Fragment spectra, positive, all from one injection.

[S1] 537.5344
86.0955 (5) C5H12N+
176.0674 (6)
186.1631 (7)
187.0293 (5)
202.0152 (5)
242.1855 (5)
248.8418 (6)
254.2521 (9)
256.2548 (5)
281.2952 (19) C18H37N2+
282.0862 (5)
282.2799 (100) C18H36NO+
282.8045 (5)
283.2826 (20)
285.2103 (5)
291.0882 (5)
299.3049 (19) C18H39N2O+
312.3312 (6)
354.8073 (5)
371.1621 (12)
391.1697 (5)
404.2360 (5)
413.2587 (5)
475.3888 (6)
534.8386 (6)
535.0133 (6)
535.4000 (8)
537.5334 (11) C34H69N2O2+ (precursor)
Assignment: C34H69N2O2+; most likely C34H68N2O2 as [M+H]+. No structure assigned. Confidence 0.74. It comes off at 633 s.
Candidates for C34H68N2O2 [M+H]+, with the chance of each: N-[2-(hexadecanoylamino)ethyl]hexadecanamide, CCCCCCCCCCCCCCCC(=O)NCCNC(=O)CCCCCCCCCCCCCCC (0.29) | 2-hexyl-N-[2-(2-hexyldecanoylamino)ethyl]decanamide, CCCCCCCCC(CCCCCC)C(=O)NCCNC(=O)C(CCCCCC)CCCCCCCC (0.05) | none of these (0.66)

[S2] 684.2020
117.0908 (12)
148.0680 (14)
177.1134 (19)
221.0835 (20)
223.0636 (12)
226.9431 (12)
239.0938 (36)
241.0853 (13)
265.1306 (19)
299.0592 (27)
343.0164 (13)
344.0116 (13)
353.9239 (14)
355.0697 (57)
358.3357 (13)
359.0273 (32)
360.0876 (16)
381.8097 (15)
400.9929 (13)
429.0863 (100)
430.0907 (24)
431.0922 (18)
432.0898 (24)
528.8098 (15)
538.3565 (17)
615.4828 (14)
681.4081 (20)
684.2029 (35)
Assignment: Likely siloxane background ion. A better scan would help confirm this. Confidence 0.93. It comes off at 695 s.

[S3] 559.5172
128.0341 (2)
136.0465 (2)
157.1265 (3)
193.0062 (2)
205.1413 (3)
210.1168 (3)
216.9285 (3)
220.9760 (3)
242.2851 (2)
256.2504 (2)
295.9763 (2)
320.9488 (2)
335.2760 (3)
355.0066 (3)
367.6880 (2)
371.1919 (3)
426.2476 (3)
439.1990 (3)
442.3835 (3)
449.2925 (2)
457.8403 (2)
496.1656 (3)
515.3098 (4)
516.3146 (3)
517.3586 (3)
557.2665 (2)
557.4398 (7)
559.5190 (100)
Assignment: Best ion formula, uncertain: C34H68N2NaO2+. This ion alone may not settle the call. It comes off at 636 s.

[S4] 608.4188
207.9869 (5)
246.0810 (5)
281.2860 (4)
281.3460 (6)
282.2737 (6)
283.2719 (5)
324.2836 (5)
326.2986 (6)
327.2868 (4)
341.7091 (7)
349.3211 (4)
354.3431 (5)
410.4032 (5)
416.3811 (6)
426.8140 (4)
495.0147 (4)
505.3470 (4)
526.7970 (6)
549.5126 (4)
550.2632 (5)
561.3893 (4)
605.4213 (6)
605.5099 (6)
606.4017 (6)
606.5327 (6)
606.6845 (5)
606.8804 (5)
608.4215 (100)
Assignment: Best ion formula, uncertain: C36H60NNaO3P+. This ion alone may not settle the call. It comes off at 709 s.

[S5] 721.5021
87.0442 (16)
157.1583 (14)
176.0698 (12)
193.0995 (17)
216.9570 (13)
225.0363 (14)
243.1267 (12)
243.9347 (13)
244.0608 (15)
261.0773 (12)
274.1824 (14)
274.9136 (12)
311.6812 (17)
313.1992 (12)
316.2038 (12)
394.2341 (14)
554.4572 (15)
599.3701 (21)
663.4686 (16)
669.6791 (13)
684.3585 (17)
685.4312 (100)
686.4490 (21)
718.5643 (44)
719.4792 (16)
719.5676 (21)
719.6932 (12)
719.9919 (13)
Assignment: Low-mass fragments fit 87.0442 C4H7O2+. Formula: undetermined. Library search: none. It comes off at 781 s.

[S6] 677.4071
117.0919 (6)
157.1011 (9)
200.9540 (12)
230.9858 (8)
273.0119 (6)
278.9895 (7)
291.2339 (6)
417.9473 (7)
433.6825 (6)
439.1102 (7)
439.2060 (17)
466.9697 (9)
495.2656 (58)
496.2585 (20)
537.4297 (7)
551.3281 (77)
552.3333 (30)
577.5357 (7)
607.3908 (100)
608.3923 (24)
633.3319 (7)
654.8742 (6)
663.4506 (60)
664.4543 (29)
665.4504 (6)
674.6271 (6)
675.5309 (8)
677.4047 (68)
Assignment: Low-mass fragments fit 157.1011 C12H13+, 117.0919 C6H13O2+. Formula: undetermined. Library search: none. It comes off at 782 s.

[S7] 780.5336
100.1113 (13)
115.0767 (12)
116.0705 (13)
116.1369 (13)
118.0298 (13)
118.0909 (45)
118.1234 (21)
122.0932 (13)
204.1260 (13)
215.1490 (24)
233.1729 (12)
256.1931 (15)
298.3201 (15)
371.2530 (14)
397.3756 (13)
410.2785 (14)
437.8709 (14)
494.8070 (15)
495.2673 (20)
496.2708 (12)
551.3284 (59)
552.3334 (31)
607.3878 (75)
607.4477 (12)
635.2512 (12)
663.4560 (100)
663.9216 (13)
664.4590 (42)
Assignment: Low-mass fragments fit 118.1234 C6H16NO+, 116.0705 C5H10NO2+, 100.1113 C6H14N+. Formula: undetermined. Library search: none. It comes off at 786 s.

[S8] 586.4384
109.1104 (15)
133.0868 (15)
159.0009 (10)
203.1756 (16)
220.2318 (10)
282.1568 (18)
283.1862 (13)
284.7708 (10)
286.1580 (14)
362.1909 (18)
418.2535 (41)
418.2943 (15)
419.2545 (15)
441.5098 (11)
455.3466 (10)
465.8203 (12)
473.8734 (11)
474.2504 (10)
474.3140 (100) C28H45NO3P+ (loss of C8H16)
474.3712 (10)
475.3173 (69)
476.3193 (10)
530.3753 (45) C32H53NO3P+ (loss of C4H8)
531.3833 (20)
532.3856 (16) C32H55NO3P+ (loss of C4H6)
541.3925 (11)
543.3508 (11)
586.4331 (29) C36H61NO3P+ (precursor)
Assignment: C36H61NO3P+; most likely C36H60NO3P as [M+H]+. No structure assigned. Class: Benzene and substituted derivatives. A better scan would help confirm this. Confidence 0.77. It comes off at 709 s.
Candidates for C36H60NO3P [M+H]+, with the chance of each: CCCCN(CCCC)P(=O)(Oc1ccc(C(C)(C)C)cc1C(C)(C)C)Oc1ccc(C(C)(C)C)cc1C(C)(C)C (in silico) (0.09) | CC(C)(C)c1cc(C(C)(C)C)c(OP(N)(=O)Oc2c(C(C)(C)C)cc(C(C)(C)C)cc2C(C)(C)C)c(C(C)(C)C)c1 (in silico) (0.03) | none of these (0.88)

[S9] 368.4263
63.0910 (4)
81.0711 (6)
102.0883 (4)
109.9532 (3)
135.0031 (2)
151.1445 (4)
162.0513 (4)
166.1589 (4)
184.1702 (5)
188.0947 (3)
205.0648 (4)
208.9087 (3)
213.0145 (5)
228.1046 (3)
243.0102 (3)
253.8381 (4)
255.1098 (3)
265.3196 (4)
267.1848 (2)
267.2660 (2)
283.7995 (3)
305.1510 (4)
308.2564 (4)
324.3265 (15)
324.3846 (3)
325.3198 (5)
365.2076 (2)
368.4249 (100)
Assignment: Best ion formula, uncertain: C25H54N+. A better scan would help confirm this. It comes off at 716 s.

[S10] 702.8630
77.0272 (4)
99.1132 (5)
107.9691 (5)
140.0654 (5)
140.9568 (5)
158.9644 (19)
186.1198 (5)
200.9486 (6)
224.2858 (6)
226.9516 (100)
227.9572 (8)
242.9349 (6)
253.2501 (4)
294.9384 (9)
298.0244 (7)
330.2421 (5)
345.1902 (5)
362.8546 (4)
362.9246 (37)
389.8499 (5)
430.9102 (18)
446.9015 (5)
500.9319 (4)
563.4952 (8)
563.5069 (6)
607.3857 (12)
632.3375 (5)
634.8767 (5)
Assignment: Likely salt cluster ion: C7H14O21P2Na9+. A better scan would help confirm this. Confidence 0.79. It comes off at 792 s.

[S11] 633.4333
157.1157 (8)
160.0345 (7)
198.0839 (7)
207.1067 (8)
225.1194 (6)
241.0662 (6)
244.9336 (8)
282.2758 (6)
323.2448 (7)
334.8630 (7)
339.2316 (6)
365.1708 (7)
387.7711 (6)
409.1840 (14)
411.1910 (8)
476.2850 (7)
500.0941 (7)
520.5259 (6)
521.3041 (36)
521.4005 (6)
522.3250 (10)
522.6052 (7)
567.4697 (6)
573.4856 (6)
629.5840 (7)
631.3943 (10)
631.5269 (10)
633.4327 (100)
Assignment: Best ion formula, uncertain: C35H62NaO8+. It comes off at 648 s.

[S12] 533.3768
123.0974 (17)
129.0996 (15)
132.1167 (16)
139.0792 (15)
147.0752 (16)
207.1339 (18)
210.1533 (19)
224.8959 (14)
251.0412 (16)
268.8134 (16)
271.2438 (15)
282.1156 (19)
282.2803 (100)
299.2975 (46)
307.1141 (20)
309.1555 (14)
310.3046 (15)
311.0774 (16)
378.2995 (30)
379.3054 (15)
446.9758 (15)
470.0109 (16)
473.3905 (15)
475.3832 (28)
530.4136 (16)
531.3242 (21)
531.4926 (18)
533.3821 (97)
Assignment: Low-mass fragments fit 147.0752 C5H11N2O3+. Formula: undetermined. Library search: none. It comes off at 638 s.

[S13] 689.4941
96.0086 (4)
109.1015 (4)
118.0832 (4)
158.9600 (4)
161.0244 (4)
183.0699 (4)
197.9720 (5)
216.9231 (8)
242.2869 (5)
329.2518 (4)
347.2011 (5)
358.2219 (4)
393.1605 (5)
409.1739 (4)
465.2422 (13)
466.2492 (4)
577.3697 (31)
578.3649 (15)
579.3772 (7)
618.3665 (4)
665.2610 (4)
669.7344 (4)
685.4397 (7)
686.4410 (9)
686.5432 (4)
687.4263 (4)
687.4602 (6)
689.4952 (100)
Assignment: Low-mass fragments fit 109.1015 C8H13+, 96.0086 C4H2NO2+. Formula: undetermined. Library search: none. It comes off at 734 s.

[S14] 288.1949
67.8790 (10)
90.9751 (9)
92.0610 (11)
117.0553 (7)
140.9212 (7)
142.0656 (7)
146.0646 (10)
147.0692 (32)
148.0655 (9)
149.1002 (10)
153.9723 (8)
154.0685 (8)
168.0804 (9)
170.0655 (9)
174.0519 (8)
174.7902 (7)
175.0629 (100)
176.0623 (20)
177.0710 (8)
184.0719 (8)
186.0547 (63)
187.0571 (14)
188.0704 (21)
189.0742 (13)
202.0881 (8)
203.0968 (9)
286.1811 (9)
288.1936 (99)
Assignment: Ion formula C18H26NO2+; adduct and structure open. It comes off at 750 s.

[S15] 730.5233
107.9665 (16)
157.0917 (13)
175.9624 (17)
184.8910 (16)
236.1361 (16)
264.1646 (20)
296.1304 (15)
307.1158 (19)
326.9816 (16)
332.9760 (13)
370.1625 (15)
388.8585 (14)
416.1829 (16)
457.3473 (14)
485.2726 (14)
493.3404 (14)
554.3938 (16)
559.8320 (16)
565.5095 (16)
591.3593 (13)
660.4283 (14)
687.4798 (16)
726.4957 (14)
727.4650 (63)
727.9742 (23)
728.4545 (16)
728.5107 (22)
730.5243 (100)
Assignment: Formula: undetermined. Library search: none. It comes off at 631 s.

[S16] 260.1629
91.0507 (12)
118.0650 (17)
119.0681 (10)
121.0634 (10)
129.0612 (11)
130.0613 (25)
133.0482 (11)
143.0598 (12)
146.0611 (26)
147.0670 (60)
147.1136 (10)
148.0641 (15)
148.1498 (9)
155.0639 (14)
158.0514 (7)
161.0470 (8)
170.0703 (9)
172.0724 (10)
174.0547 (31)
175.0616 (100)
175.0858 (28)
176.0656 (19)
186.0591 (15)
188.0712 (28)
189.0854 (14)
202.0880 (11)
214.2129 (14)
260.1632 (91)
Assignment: Tentatively 2-heptyl-3-hydroxy-4(1H)-Quinolone, CCCCCCCc1nc2ccccc2c(O)c1O or a related isomer (C16H21NO2, [M+H]+). It comes off at 724 s.

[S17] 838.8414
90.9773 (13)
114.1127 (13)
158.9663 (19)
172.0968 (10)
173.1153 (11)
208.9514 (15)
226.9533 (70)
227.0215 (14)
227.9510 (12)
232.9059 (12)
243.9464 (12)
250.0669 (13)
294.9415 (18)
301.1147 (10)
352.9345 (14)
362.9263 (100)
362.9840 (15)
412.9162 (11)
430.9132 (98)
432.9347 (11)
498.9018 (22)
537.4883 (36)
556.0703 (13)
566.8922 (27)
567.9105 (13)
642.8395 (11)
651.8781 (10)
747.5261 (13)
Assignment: Likely salt cluster ion: C12H12O24Na13+. A better scan would help confirm this. Confidence 0.69. It comes off at 793 s.

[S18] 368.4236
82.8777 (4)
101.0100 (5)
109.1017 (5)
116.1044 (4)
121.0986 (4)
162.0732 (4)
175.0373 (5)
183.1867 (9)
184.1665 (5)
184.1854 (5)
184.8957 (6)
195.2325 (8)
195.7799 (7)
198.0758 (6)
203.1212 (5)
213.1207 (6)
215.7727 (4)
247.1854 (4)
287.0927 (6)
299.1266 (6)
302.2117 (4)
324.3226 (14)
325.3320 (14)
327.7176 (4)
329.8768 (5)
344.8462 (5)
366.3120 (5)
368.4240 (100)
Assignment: Best ion formula, uncertain: C25H54N+. A better scan would help confirm this. It comes off at 686 s.

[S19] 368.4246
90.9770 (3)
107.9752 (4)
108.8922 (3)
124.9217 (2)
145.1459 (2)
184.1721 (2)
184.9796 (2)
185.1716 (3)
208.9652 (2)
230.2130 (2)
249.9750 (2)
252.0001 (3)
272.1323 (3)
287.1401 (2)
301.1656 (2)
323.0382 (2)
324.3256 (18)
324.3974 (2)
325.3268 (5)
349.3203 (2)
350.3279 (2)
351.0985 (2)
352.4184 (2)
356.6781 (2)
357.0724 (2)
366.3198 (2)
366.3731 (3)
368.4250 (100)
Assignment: Best ion formula, uncertain: C25H54N+. A better scan would help confirm this. It comes off at 778 s.

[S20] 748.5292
210.0729 (5) C8H13NNaO4+
216.1087 (5)
216.9201 (8)
228.0870 (9) C10H14NO5+
241.0679 (6)
242.0708 (5)
257.0903 (5)
261.1736 (5)
394.2617 (5)
452.3260 (6)
470.3348 (7)
533.3219 (5)
554.4086 (20)
555.3925 (8)
576.4012 (7)
578.4340 (5) C32H61NNaO6+ (loss of C9H14O3)
655.2606 (5)
666.5234 (11)
667.5302 (5)
668.5345 (6)
688.5062 (55) C39H71NNaO7+ (loss of C2H4O2)
689.5177 (16)
690.5134 (7)
690.5541 (5)
746.3773 (5)
746.4987 (7)
746.5712 (7)
748.5320 (100) C41H75NNaO9+ (precursor)
Assignment: Best ion formula, uncertain: C41H75NNaO9+. This ion alone may not settle the call. Confidence 0.58. It comes off at 658 s.

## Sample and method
Organism: Pseudomonas aeruginosa
Mass spectrometer: maXis
Preparation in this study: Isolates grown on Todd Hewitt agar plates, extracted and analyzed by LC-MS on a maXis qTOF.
Medium: Todd Hewitt agar
Material: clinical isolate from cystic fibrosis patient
Dataset: CF Strains Todd Hewitt Agar
MassIVE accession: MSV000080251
